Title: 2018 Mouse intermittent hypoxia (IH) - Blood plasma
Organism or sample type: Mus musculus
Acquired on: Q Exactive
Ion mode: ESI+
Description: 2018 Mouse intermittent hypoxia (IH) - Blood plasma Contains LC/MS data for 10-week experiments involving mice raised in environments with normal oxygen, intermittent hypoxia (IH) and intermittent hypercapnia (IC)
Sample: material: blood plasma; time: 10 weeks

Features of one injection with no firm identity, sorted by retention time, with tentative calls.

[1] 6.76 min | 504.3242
57.0704 29 C4H9+
82.1138 4
120.0163 4
134.9923 5
191.9830 5
219.0370 5
222.7925 5
263.0470 9 C13H12O4P+
319.1096 42 C17H20O4P+
320.1127 7
360.7336 5
375.1501 8
375.1721 100 C21H28O4P+
376.1754 10
431.2344 38 C25H36O4P+
432.2373 5
487.2965 11 C29H44O4P+
488.3008 6
Call: Tentatively CC(C)(C)c1cc2c(c(C(C)(C)C)c1)OP(=O)(O)Oc1c(cc(C(C)(C)C)cc1C(C)(C)C)C2 (C29H43O4P, [M+NH4]+). Confidence 0.60.
Structure candidates for C29H43O4P [M+NH4]+, most likely first: CC(C)(C)c1cc2c(c(C(C)(C)C)c1)OP(=O)(O)Oc1c(cc(C(C)(C)C)cc1C(C)(C)C)C2, p=0.60; not listed, p=0.40

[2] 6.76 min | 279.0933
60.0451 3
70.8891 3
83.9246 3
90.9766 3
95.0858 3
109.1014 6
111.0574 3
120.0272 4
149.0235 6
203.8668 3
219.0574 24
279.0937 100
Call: By mass alone: 60.0451 C2H6NO+. No confident formula. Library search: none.

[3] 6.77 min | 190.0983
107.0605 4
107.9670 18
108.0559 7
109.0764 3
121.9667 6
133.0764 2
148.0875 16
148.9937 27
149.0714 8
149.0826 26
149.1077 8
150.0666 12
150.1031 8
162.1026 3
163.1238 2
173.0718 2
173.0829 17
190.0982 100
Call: Ion formula probably C10H12N3O+. This spectrum alone may not be enough to confirm it.
